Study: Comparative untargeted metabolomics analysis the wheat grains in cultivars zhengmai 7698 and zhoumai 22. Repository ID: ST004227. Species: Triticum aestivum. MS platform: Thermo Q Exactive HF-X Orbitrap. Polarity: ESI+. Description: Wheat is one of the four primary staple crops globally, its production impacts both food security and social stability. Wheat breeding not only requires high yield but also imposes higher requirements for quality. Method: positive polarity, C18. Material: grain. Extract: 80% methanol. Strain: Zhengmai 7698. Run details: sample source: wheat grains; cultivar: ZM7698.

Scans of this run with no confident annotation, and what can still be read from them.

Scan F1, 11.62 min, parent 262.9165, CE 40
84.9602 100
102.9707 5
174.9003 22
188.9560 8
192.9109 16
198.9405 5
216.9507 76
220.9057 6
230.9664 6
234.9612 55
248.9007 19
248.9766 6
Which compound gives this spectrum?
Reads as inorganic or metal-containing ion. The spectrum may be mixed.

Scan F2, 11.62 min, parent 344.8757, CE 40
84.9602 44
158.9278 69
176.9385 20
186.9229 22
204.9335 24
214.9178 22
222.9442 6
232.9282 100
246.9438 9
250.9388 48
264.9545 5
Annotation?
Reads as inorganic or metal-containing ion.

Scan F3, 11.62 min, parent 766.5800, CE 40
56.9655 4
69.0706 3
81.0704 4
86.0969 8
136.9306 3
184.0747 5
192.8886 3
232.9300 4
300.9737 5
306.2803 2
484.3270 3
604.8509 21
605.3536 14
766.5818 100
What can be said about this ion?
Small ions: 86.0969 C5H12N+, 81.0704 C6H9+, 69.0706 C5H9+.

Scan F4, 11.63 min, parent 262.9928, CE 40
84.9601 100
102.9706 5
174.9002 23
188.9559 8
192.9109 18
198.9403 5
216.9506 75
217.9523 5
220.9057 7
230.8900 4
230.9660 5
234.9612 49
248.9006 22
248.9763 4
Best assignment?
Reads as inorganic or metal-containing ion.

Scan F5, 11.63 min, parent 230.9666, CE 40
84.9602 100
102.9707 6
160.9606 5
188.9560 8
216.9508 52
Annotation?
Reads as inorganic or metal-containing ion.

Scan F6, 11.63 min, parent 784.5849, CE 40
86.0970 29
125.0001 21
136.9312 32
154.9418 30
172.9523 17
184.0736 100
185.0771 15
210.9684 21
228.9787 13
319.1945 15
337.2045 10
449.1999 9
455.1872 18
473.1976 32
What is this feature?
Probably PC 36:3, C44H82NO8P, as [M+H]+.
Peaks:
  86.0970 C5H12N+
  125.0001 C2H6O4P+
  172.9523 C4NO5P+•
  184.0736 C5H15NO4P+
  228.9787 C7H4NO6P+•
  319.1945 C22H25NO+•

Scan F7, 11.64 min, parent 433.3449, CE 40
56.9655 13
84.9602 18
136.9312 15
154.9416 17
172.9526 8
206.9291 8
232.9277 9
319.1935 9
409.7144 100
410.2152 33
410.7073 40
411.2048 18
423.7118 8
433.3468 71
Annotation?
Ion formula probably C29H46NaO+. This ion alone may not settle the call. Much of the strong signal is not assigned to this ion.

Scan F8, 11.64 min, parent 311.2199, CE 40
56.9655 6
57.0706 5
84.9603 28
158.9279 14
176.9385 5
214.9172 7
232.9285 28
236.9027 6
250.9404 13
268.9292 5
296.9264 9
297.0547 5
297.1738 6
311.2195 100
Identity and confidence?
Small ions: 57.0706 C4H9+.

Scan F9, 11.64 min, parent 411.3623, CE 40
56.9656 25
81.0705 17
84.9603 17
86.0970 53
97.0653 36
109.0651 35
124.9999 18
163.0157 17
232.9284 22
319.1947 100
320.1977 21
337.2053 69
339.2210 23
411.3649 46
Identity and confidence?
Small ions: 109.0651 C7H9O+, 97.0653 C6H9O+, 86.0970 C5H12N+, 81.0705 C6H9+. The spectrum may be mixed.

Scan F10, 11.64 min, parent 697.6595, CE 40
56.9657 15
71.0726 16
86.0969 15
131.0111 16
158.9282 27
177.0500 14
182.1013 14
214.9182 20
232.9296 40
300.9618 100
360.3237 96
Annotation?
Ion formula probably C44H86N2NaO2+. This ion alone may not settle the call. Much of the strong signal is not assigned to this ion.

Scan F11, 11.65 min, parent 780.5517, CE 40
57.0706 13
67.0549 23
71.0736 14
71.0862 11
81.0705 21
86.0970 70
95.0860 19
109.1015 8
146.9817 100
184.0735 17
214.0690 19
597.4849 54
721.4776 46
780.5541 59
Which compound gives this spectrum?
Ion C42H80NNaO8P+, likely [M+Na]+ of C42H80NO8P; structure open. Likely class: Glycerophospholipids.
Peaks:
  57.0706 C4H9+
  67.0549 C5H7+
  71.0862 C5H11+
  81.0705 C6H9+
  86.0970 C5H12N+
  95.0860 C7H11+
  109.1015 C8H13+
  146.9817 C2H5NaO4P+
  214.0690 C7H13NNaO5+
  721.4776 C39H71NaO8P+ (C3H9N lost)
  780.5541 C42H80NNaO8P+ precursor

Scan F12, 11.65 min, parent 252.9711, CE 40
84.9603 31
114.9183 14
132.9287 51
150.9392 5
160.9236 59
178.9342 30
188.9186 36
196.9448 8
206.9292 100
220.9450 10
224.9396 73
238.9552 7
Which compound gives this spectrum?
Reads as inorganic or metal-containing ion.

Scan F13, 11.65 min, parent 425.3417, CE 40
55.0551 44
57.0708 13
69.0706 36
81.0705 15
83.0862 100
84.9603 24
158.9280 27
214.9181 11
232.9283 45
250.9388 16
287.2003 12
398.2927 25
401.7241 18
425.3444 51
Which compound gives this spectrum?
Ion formula probably C29H45O2+.
Peaks:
  55.0551 C4H7+
  57.0708 C4H9+
  69.0706 C5H9+
  81.0705 C6H9+
  83.0862 C6H11+
  287.2003 C19H27O2+ (C10H18 lost)
  425.3444 C29H45O2+ precursor

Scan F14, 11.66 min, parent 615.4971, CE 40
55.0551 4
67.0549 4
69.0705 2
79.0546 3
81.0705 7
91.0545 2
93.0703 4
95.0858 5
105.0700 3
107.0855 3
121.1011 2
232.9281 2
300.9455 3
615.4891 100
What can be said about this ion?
Ion formula probably C39H67O5+. The spectrum may be mixed.
Peaks:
  55.0551 C4H7+
  67.0549 C5H7+
  69.0705 C5H9+
  79.0546 C6H7+
  81.0705 C6H9+
  91.0545 C7H7+
  93.0703 C7H9+
  95.0858 C7H11+
  105.0700 C8H9+
  107.0855 C8H11+
  121.1011 C9H13+

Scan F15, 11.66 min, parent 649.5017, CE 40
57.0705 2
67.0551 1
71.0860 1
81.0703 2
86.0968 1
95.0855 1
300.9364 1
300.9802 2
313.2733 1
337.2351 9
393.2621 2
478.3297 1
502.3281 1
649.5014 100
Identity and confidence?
Formula candidates: C34H69N2O9+ (70% of fragment height). Small ions: 95.0855 C7H11+, 86.0968 C5H12N+, 81.0703 C6H9+, 71.0860 C5H11+, 67.0551 C5H7+, 57.0705 C4H9+. Possible markers: 86.0968 (leucine or isoleucine immonium).

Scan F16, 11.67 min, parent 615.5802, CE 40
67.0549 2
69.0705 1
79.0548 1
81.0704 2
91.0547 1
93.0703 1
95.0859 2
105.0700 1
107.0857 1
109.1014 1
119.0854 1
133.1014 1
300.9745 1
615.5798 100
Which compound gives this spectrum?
Tentatively CCCCCCCCCCCCCCCCCC(=O)NCCNC(=O)CCCCCCCCCCCCCCCCC or a related isomer (C38H76N2O2, [M+Na]+). This ion alone may not settle the call.
Peaks:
  67.0549 C5H7+
  69.0705 C5H9+
  79.0548 C6H7+
  81.0704 C6H9+
  91.0547 C7H7+
  93.0703 C7H9+
  95.0859 C7H11+
  105.0700 C8H9+
  107.0857 C8H11+
  109.1014 C8H13+
  119.0854 C9H11+
  133.1014 C10H13+
  615.5798 C38H76N2NaO2+ precursor

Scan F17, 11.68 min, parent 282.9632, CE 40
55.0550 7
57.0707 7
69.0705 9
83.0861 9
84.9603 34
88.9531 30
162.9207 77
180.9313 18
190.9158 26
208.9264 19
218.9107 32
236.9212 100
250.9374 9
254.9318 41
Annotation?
Neutral losses: C2H4 to 254.9318, C2H6O to 236.9212. Small ions: 69.0705 C5H9+, 57.0707 C4H9+, 55.0550 C4H7+. The spectrum may be mixed.

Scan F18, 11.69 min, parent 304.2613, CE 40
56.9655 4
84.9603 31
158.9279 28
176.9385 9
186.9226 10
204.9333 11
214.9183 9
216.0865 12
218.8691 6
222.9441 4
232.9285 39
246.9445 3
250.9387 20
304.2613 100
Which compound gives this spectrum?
Ion formula probably C18H35NNaO+. This ion alone may not settle the call. Much of the strong signal is not assigned to this ion.

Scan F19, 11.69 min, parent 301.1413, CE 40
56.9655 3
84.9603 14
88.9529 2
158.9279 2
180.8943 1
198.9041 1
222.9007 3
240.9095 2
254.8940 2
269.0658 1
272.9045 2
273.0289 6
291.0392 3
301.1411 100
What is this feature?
Ion formula probably C16H22NaO4+. This scan alone may not settle the call.

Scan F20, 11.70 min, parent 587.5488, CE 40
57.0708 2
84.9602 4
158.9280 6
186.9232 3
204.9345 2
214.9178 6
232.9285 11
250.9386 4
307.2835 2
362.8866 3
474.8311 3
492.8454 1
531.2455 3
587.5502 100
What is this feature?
Reads as inorganic or metal-containing ion.

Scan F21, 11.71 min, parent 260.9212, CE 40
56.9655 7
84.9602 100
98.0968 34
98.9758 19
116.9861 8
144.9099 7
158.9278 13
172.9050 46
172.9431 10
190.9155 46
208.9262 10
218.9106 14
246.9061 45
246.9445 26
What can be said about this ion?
Reads as inorganic or metal-containing ion. The spectrum may be mixed.

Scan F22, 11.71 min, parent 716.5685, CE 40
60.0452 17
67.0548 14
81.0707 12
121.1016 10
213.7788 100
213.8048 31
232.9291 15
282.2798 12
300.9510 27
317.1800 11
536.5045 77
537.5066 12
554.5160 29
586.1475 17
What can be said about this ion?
Ion formula probably C40H78NO9+. Much of the strong signal is not assigned to this ion.

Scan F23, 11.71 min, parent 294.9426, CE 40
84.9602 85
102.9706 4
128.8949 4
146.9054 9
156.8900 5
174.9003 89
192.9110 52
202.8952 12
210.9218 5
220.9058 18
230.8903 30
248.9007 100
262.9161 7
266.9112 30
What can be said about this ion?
Reads as inorganic or metal-containing ion.

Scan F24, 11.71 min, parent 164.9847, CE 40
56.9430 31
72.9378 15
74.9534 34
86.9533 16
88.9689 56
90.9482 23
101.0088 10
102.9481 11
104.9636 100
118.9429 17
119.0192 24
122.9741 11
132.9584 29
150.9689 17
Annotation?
Reads as inorganic or metal-containing ion.

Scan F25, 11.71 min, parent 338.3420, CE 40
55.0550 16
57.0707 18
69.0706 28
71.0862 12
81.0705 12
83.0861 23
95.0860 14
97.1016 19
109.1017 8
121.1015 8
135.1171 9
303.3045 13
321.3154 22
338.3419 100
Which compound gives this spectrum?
Ion C22H44NO+, likely [M+H]+ of C22H43NO; structure open. Likely class: Fatty Acyls.
Peaks:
  55.0550 C4H7+
  57.0707 C4H9+
  69.0706 C5H9+
  71.0862 C5H11+
  81.0705 C6H9+
  83.0861 C6H11+
  95.0860 C7H11+
  97.1016 C7H13+
  109.1017 C8H13+
  121.1015 C9H13+
  135.1171 C10H15+
  303.3045 C22H39+ (H2O + NH3 lost)
  321.3154 C22H41O+ (NH3 lost)
  338.3419 C22H44NO+ precursor

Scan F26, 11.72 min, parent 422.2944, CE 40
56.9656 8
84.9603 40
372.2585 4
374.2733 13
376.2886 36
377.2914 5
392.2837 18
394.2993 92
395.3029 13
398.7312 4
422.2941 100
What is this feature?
Neutral losses: CO to 394.2993, CH2O to 392.2837, CH2O2 to 376.2886.

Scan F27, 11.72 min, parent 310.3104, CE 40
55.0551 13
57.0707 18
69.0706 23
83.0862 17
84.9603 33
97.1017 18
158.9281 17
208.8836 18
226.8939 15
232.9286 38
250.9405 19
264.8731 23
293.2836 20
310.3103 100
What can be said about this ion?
Ion formula probably C20H40NO+. This scan alone may not settle the call.

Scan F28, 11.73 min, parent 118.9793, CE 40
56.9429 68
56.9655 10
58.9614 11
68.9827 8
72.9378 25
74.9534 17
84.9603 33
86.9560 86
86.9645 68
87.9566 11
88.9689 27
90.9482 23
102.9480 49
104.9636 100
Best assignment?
Reads as inorganic or metal-containing ion.

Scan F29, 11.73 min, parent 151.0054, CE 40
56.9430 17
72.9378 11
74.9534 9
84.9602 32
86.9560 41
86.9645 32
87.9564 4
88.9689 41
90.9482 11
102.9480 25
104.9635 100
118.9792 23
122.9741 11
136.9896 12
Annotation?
Reads as inorganic or metal-containing ion.
